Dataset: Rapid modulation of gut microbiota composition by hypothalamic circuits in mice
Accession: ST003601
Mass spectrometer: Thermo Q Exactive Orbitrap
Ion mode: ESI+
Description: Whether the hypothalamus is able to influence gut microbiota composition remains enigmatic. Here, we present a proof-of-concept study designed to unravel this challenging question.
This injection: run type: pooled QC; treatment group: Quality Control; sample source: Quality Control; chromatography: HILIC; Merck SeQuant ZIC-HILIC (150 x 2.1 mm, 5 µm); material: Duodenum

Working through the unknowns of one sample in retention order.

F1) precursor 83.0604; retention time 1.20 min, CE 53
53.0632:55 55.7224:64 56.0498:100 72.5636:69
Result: Composition C4H7N2+; not identified further. A better scan would help confirm this. Some main peaks are unassigned, so the spectrum may be mixed.

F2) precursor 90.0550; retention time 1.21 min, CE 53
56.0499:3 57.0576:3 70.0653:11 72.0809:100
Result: Composition C3H8NO2+; not identified further. Some main peaks are unassigned, so the spectrum may be mixed. The spectrum may be mixed.

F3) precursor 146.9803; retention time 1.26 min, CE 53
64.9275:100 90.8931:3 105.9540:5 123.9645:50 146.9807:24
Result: Reads as inorganic or metal-containing ion. Estimated probability 0.80.

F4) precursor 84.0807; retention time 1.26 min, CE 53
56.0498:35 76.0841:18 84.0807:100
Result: C5H10N+; most likely C5H9N as [M+H]+. No structure assigned. A better scan would help confirm this. Estimated probability 0.71. The spectrum may be mixed.
Peak assignments: 56.0498 C3H6N+ (loss of C2H4) | 84.0807 precursor
Possible structures for C5H9N [M+H]+ (probability): Pentanenitrile, CCCCC#N, p=0.29 | 2-Methylbutyronitrile, CCC(C)C#N, p=0.03 | none of these, p=0.68

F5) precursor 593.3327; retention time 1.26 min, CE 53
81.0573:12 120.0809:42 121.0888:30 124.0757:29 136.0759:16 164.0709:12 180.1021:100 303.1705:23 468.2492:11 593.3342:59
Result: [M+H]+ of C33H44N4O6; best candidate, uncertain: Urobilinogen, CCC1=C(C)C(Cc2[nH]c(Cc3[nH]c(CC4NC(=O)C(C)=C4CC)c(C)c3CCC(=O)O)c(CCC(=O)O)c2C)NC1=O. Likely class: Tetrapyrroles and derivatives. Estimated probability 0.52.
Peak assignments: 120.0809 C8H10N+ | 121.0888 C8H11N+• | 124.0757 C7H10NO+ | 136.0759 C8H10NO+ | 164.0709 C9H10NO2+ | 180.1021 C10H14NO2+ | 303.1705 C17H23N2O3+ | 468.2492 C26H34N3O5+ | 593.3342 precursor
Possible structures for C33H44N4O6 [M+H]+ (probability): Urobilinogen, CCC1=C(C)C(Cc2[nH]c(Cc3[nH]c(CC4NC(=O)C(C)=C4CC)c(C)c3CCC(=O)O)c(CCC(=O)O)c2C)NC1=O, p=0.52 | CCC1=C(C)C(Cc2[nH]c(Cc3[nH]c(CC4NC(=O)C(CC)=C4C)c(C)c3CCC(=O)O)c(CCC(=O)O)c2C)NC1=O, p=0.07 | none of these, p=0.41

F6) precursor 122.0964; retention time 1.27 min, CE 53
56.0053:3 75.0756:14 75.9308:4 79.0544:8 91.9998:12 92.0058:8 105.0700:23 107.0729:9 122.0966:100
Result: C8H12N+; most likely C8H11N as [M+H]+. No structure assigned.

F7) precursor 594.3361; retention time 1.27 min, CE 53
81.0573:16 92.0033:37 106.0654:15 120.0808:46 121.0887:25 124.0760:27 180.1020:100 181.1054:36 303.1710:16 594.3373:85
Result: C33H45N4O6+; most likely C33H44N4O6 as [M+H]+. No structure assigned. What was isolated is the M+1 isotope of that ion. Estimated probability 0.85.

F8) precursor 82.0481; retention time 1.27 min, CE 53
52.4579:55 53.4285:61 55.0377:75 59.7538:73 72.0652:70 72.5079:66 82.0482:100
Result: Composition C4H5N2+; not identified further. What was isolated is the M+1 isotope of that ion.

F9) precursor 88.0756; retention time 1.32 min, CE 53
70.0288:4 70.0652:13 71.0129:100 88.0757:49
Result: Composition C4H10NO+; not identified further. A better scan would help confirm this. Some main peaks are unassigned, so the spectrum may be mixed. The spectrum may be mixed.

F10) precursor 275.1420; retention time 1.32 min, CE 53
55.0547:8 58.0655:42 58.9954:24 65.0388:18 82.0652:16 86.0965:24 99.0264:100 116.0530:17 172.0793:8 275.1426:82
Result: C12H23N2O3S+; most likely C12H22N2O3S as [M+H]+. No structure assigned. Estimated probability 0.87.
Peak assignments: 55.0547 C4H7+ | 58.0655 C3H8N+ | 58.9954 C2H3S+ | 65.0388 C5H5+ | 82.0652 C5H8N+ | 86.0965 C5H12N+ | 99.0264 C5H7S+ | 116.0530 C5H10NS+ | 172.0793 C8H14NOS+ | 275.1426 precursor
Possible structures for C12H22N2O3S [M+H]+ (probability): CCC(C)C(NC(=O)C1CSC(C)(C)N1)C(=O)O (in silico), p=0.12 | CC(C)CC(NC(=O)C1CSC(C)(C)N1)C(=O)O (in silico), p=0.06 | none of these, p=0.82

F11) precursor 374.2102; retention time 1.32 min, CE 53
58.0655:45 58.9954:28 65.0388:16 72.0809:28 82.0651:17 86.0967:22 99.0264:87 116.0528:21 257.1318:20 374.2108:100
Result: Candidate ion formulas, none certain: C17H32N3O4S+ (score 0.35, explains 86%). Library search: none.

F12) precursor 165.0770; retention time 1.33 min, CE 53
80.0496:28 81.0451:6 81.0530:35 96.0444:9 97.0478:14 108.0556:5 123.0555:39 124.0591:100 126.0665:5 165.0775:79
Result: Composition C7H9N4O+; not identified further. A better scan would help confirm this. Some main peaks are unassigned, so the spectrum may be mixed.

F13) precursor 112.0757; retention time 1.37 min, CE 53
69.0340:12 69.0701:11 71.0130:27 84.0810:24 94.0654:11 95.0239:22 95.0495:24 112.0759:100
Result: C6H10NO+; most likely C6H9NO as [M+H]+. No structure assigned. Estimated probability 0.94.
Peak assignments: 69.0340 C4H5O+ (loss of C2H5N) | 69.0701 C5H9+ (loss of HNCO) | 84.0810 C5H10N+ (loss of CO) | 94.0654 C6H8N+ (loss of H2O) | 95.0495 C6H7O+ (loss of NH3) | 112.0759 precursor
Possible structures for C6H9NO [M+H]+ (probability): N-Vinyl-2-pyrrolidone, C=CN1CCCC1=O, p=0.33 | 3-Ethylidene-2-pyrrolidone, CC=C1CCNC1=O, p=0.06 | 4-methylidenepiperidin-2-one, C=C1CCNC(=O)C1, p=0.06 | none of these, p=0.55

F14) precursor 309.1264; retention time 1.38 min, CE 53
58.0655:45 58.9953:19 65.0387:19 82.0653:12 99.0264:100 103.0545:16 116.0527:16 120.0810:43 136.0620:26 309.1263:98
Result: C15H21N2O3S+; most likely C15H20N2O3S as [M+H]+. No structure assigned. Estimated probability 0.83.
Peak assignments: 58.0655 C3H8N+ | 58.9953 C2H3S+ | 65.0387 C5H5+ | 82.0653 C5H8N+ | 99.0264 C5H7S+ | 103.0545 C8H7+ | 116.0527 C5H10NS+ | 120.0810 C8H10N+ | 309.1263 precursor
Possible structures for C15H20N2O3S [M+H]+ (probability): CC1(C)NC(C(=O)NC(Cc2ccccc2)C(=O)O)CS1 (in silico), p=0.20 | none of these, p=0.80

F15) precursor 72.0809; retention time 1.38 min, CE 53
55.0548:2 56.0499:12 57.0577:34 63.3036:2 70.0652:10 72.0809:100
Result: Composition C4H10N+; not identified further. Possibly formed in the source. Estimated probability 1.00.
Peak assignments: 55.0548 C4H7+ (loss of NH3) | 56.0499 C3H6N+ (loss of CH4) | 72.0809 precursor

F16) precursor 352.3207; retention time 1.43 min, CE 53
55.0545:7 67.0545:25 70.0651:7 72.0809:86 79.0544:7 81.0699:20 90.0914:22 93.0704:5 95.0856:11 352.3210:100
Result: Tentatively 2-(dimethylamino)ethyl (9Z,12Z)-octadeca-9,12-dienoate, CCCCCC=CCC=CCCCCCCCC(=O)OCCN(C)C or a related isomer (C22H41NO2, [M+H]+). Estimated probability 0.55.
Peak assignments: 55.0545 C4H7+ | 67.0545 C5H7+ | 70.0651 C4H8N+ | 72.0809 C4H10N+ | 79.0544 C6H7+ | 81.0699 C6H9+ | 90.0914 C4H12NO+ | 93.0704 C7H9+ | 95.0856 C7H11+ | 352.3210 precursor
Possible structures for C22H41NO2 [M+H]+ (probability): 2-(dimethylamino)ethyl (9Z,12Z)-octadeca-9,12-dienoate, CCCCCC=CCC=CCCCCCCCC(=O)OCCN(C)C, p=0.55 | N-(1-hydroxybutan-2-yl)octadeca-9,12-dienamide, CCCCCC=CCC=CCCCCCCCC(=O)NC(CC)CO, p=0.05 | none of these, p=0.40

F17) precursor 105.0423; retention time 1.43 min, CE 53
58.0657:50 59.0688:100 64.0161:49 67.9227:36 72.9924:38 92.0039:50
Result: Composition C4H6N2Na+; not identified further. Another ion of the same compound would help confirm this. Some main peaks are unassigned, so the spectrum may be mixed.

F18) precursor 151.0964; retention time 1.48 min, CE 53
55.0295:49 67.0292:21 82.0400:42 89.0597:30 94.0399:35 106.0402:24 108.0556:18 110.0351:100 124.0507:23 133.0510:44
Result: Composition C6H15O4+; not identified further. The spectrum may be mixed.

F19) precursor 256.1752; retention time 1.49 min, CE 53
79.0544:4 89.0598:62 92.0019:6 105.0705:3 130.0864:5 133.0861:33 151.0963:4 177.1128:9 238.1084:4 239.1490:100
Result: [M+NH4]+ of C10H22O6, probably pentaethylene glycol, OCCOCCOCCOCCOCCO. Likely class: Organooxygen compounds. Estimated probability 0.90.
Peak assignments: 79.0544 C6H7+ | 89.0598 C4H9O2+ (*CCOCCO) | 133.0861 C6H13O3+ (*CCOCCOCCO) | 151.0963 C6H15O4+ (*OCCOCCOCCO) | 177.1128 C8H17O4+ (*CCOCCOCCOCCO) | 239.1490 C10H23O6+ (loss of NH3)
Possible structures for C10H22O6 [M+NH4]+ (probability): pentaethylene glycol, OCCOCCOCCOCCOCCO, p=0.90 | none of these, p=0.10

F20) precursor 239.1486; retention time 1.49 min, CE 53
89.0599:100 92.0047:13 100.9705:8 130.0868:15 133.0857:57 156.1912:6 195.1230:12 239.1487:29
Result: [M+H]+ of C10H22O6, probably pentaethylene glycol, OCCOCCOCCOCCOCCO. Likely class: Organooxygen compounds. Estimated probability 0.87.
Peak assignments: 89.0599 C4H9O2+ (*CCOCCO) | 133.0857 C6H13O3+ (*CCOCCOCCO) | 195.1230 C8H19O5+ (loss of C2H4O) | 239.1487 precursor
Possible structures for C10H22O6 [M+H]+ (probability): pentaethylene glycol, OCCOCCOCCOCCOCCO, p=0.87 | none of these, p=0.13

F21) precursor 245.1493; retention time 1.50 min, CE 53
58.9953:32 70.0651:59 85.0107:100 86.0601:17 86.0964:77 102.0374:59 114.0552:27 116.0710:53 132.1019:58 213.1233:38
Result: C11H21N2O4+; most likely C11H20N2O4 as [M+H]+. No structure assigned. Likely class: Carboxylic acids and derivatives. Estimated probability 0.71.
Peak assignments: 70.0651 C4H8N+ | 86.0601 C4H8NO+ | 86.0964 C5H12N+ | 114.0552 C5H8NO2+ | 116.0710 C5H10NO2+ | 132.1019 C6H14NO2+ | 213.1233 C10H17N2O3+ (loss of CH4O)

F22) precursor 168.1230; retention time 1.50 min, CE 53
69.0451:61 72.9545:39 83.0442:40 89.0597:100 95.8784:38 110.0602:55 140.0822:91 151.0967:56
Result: [M+NH4]+ of C6H14O4, probably Triethylene glycol, OCCOCCOCCO. Some main peaks are unassigned, so the spectrum may be mixed.

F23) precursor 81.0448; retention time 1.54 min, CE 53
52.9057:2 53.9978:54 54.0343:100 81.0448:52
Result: C4H5N2+; most likely C4H4N2 as [M+H]+. No structure assigned. Estimated probability 0.77.
Peak assignments: 54.0343 C3H4N+ (loss of HCN) | 81.0448 precursor
Possible structures for C4H4N2 [M+H]+ (probability): Pyrimidine, c1cncnc1, p=0.37 | Pyrazine, c1cnccn1, p=0.14 | Pyridazine, c1ccnnc1, p=0.05 | none of these, p=0.44

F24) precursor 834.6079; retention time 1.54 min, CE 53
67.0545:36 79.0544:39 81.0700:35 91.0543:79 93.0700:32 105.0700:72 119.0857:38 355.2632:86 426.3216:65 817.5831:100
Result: [2M+NH4]+ of C24H40O5; best candidate, uncertain: cholic acid, CC(CCC(=O)O)C1CCC2C3C(O)CC4CC(O)CCC4(C)C3CC(O)C12C. Likely class: Steroids and steroid derivatives. Another ion of the same compound would help confirm this. Estimated probability 0.51.
Peak assignments: 67.0545 C5H7+ | 79.0544 C6H7+ | 81.0700 C6H9+ | 91.0543 C7H7+ | 93.0700 C7H9+ | 105.0700 C8H9+ | 119.0857 C9H11+ | 355.2632 C24H35O2+ | 426.3216 C24H44NO5+ | 817.5831 C48H81O10+ (loss of NH3)

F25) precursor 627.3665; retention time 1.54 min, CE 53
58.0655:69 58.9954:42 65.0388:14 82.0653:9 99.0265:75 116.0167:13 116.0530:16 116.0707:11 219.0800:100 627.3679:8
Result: No confident formula. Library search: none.

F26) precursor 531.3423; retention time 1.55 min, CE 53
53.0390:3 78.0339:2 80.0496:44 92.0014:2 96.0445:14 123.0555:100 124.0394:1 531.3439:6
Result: Candidate ion formulas, none certain: C30H47N2O6+ (score 0.76, explains 95%). Under C30H47N2O6+: peaks explained: 123.0555 C6H7N2O+, 96.0445 C5H6NO+, 80.0496 C5H6N+. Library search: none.

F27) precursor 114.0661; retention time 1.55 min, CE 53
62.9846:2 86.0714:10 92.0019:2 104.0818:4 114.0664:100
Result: C4H8N3O+; most likely C4H7N3O as [M+H]+. No structure assigned. Estimated probability 0.88.
Peak assignments: 86.0714 C3H8N3+ (loss of CO) | 114.0664 precursor
Possible structures for C4H7N3O [M+H]+ (probability): Creatinine, Cn1cc(O)nc1N, p=0.29 | 2-amino-3-methylimidazol-4-ol, Cn1c(O)cnc1N, p=0.03 | none of these, p=0.68

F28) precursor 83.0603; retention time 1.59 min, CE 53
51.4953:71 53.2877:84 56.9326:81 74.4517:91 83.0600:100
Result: Composition C4H7N2+; not identified further. A better scan would help confirm this. Some main peaks are unassigned, so the spectrum may be mixed.

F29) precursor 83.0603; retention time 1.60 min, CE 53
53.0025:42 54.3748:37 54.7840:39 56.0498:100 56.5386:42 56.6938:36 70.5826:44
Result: C4H7N2+; most likely C4H6N2 as [M+H]+. No structure assigned. Some main peaks are unassigned, so the spectrum may be mixed.

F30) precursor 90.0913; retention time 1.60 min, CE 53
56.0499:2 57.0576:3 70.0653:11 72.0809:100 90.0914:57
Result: [M+H]+ of C4H11NO, probably Dimethylethanolamine, CN(C)CCO. Estimated probability 0.77.
Peak assignments: 72.0809 C4H10N+ (loss of H2O) | 90.0914 precursor
Possible structures for C4H11NO [M+H]+ (probability): Dimethylethanolamine, CN(C)CCO, p=0.77 | none of these, p=0.23

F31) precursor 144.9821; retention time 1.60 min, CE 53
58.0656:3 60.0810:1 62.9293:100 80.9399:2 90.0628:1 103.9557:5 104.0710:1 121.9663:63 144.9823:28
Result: Reads as inorganic or metal-containing ion. Estimated probability 0.80.

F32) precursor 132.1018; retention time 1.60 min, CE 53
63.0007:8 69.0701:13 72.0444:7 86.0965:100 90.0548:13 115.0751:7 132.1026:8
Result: Tentatively Leucine, CC(C)CC(N)C(=O)O or a related isomer (C6H13NO2, [M+H]+). Estimated probability 0.54.
Peak assignments: 69.0701 C5H9+ (loss of CH5NO2) | 72.0444 C3H6NO+ (loss of C3H8O) | 86.0965 C5H12N+ (loss of CH2O2) | 90.0548 C3H8NO2+ (loss of C3H6) | 115.0751 C6H11O2+ (loss of NH3) | 132.1026 precursor
Possible structures for C6H13NO2 [M+H]+ (probability): Leucine, CC(C)CC(N)C(=O)O, p=0.54 | Isoleucine, CCC(C)C(N)C(=O)O, p=0.06 | none of these, p=0.40

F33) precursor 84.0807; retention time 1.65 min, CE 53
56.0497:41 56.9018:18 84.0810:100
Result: Composition C5H10N+; not identified further. A better scan would help confirm this. Estimated probability 0.98. The spectrum may be mixed.
Peak assignments: 56.0497 C3H6N+ (loss of C2H4) | 84.0810 precursor
Possible structures for C5H9N [M+H]+ (probability): Pentanenitrile, CCCCC#N, p=0.09 | 2-Methylbutyronitrile, CCC(C)C#N, p=0.04 | none of these, p=0.87

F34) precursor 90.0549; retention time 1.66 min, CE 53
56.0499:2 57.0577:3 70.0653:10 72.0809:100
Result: Composition C3H8NO2+; not identified further. Possibly formed in the source. Some main peaks are unassigned, so the spectrum may be mixed. The spectrum may be mixed.
